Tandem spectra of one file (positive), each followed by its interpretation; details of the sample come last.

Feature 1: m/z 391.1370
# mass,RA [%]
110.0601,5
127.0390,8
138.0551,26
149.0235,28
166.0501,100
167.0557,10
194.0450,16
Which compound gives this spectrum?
[M+NH4]+ of C15H19NO10; probably DIMBOA + O-Hex, COc1ccc2c(c1)OC(OC1OC(CO)C(O)C(O)C1O)C(=O)N2O or a near isomer. Elutes at 0.7 min.
Peak formulas, by exact mass: m/z 110.0601 C6H8NO+; m/z 127.0390 C6H7O3+; m/z 138.0551 C7H8NO2+; m/z 149.0235 C8H5O3+; m/z 166.0501 C8H8NO3+; m/z 194.0450 C9H8NO4+
Candidates for C15H19NO10 [M+NH4]+, with the chance of each: DIMBOA + O-Hex, COc1ccc2c(c1)OC(OC1OC(CO)C(O)C(O)C1O)C(=O)N2O, p=0.71; COc1ccc2c(c1)OC(O)C(=O)N2OC1OC(CO)C(O)C(O)C1O, p=0.04; something else, p=0.25

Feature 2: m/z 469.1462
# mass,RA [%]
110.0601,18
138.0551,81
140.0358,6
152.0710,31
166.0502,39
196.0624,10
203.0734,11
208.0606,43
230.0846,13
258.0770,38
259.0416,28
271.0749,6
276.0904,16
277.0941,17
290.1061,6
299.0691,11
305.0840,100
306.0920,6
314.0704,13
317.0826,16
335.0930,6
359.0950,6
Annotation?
Low-mass fragments fit 152.0710 C8H10NO2+, 138.0551 C7H8NO2+, 110.0601 C6H8NO+. Formula candidates: C21H29N2O6S2+ (score 0.08, explains 97%). Elutes at 0.7 min.

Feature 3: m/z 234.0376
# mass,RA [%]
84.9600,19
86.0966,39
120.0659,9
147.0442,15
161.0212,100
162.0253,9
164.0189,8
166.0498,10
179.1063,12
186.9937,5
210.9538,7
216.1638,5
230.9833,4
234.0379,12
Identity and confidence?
Tentatively DIMBOA, COc1ccc2c(c1)OC(O)C(=O)N2O (C9H9NO5, [M+Na]+). This ion alone may not settle the call. Elutes at 0.7 min.
Peak formulas, by exact mass: m/z 147.0442 C9H7O2+; m/z 161.0212 C7H6NaO3+; m/z 166.0498 C8H8NO3+; m/z 234.0379 C9H9NNaO5+ precursor

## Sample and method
Organism: Zea mays
Acquired on: Q-Exactive
Preparation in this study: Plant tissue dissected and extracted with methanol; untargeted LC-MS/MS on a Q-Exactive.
Extract: methanol
Treatment: untreated control
Material: corn plant tissue
Title: Corn-Bacillus Interaction V
